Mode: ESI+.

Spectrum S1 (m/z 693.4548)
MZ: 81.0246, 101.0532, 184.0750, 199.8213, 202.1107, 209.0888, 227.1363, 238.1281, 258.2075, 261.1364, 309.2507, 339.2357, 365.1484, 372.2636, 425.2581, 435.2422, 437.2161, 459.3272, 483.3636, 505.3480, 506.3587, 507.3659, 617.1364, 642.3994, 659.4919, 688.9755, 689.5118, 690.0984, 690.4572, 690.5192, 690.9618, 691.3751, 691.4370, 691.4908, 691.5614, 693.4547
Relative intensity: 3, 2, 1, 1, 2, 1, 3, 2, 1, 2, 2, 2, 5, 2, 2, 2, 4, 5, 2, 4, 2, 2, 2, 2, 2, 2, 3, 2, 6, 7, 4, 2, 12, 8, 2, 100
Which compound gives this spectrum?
Ion formula C37H66NaO10+; adduct and structure open. Another ion of the same compound would help confirm this. RT 345 s.

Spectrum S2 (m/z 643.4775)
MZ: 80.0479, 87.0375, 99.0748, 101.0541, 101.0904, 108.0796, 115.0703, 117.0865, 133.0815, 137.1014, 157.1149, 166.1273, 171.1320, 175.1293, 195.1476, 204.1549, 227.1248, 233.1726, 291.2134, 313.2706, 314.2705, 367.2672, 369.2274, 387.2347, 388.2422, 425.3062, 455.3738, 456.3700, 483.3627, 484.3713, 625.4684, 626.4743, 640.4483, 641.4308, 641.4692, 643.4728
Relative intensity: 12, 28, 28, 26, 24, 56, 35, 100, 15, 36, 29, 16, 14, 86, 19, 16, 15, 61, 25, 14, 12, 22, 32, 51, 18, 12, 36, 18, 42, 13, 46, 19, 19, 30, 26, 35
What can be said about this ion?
Ion formula C36H67O9+; adduct and structure open. This scan alone may not settle the call. RT 349 s.

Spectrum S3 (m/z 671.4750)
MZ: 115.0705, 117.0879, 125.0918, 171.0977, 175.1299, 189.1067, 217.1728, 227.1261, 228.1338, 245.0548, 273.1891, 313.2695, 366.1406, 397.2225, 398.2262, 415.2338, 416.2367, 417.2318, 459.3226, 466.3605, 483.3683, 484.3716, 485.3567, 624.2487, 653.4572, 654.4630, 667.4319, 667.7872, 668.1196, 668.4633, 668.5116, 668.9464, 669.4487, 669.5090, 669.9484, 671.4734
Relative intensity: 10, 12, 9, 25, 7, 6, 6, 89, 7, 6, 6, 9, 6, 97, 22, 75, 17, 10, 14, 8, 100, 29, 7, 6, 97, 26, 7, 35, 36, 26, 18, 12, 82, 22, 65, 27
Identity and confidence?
Best ion formula, uncertain: C37H67O10+. RT 344 s.
Annotated peaks: 227.1261 C12H19O4+; 313.2695 C19H37O3+; 397.2225 C21H33O7+; 415.2338 C21H35O8+; 483.3683 C28H51O6+ (C9H16O4 lost); 653.4572 C37H65O9+ (H2O lost); 671.4734 C37H67O10+ (precursor)

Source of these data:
Species: Homo sapiens
MS platform: maXis
Clinical group: healthy
Material: skin
Data set: DrugMetabolism
